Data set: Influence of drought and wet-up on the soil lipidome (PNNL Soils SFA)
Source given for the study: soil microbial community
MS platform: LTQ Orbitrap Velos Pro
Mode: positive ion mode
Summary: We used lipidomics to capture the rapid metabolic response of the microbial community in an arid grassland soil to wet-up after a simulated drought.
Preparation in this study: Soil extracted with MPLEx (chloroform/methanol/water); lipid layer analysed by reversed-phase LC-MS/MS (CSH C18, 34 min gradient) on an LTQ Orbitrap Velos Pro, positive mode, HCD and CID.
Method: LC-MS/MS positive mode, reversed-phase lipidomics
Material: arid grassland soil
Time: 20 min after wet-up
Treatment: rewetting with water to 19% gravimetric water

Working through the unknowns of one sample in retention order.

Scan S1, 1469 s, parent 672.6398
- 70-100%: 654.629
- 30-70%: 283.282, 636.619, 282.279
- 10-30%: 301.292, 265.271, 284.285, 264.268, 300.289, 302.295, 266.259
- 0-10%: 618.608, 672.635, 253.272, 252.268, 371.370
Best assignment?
Ion formula probably C41H84NO5+. The selected precursor is its M+2 isotope peak.

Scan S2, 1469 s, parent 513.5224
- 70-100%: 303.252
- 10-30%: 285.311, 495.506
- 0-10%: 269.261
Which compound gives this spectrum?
Composition C33H69O3+; not identified further. A better scan would help confirm this. Some main peaks are unassigned, so the spectrum may be mixed.

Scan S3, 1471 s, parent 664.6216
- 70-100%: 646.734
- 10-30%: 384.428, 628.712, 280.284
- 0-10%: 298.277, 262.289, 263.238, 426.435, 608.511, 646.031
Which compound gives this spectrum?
Composition C42H82NO4+; not identified further. A better scan would help confirm this. Some main peaks are unassigned, so the spectrum may be mixed.
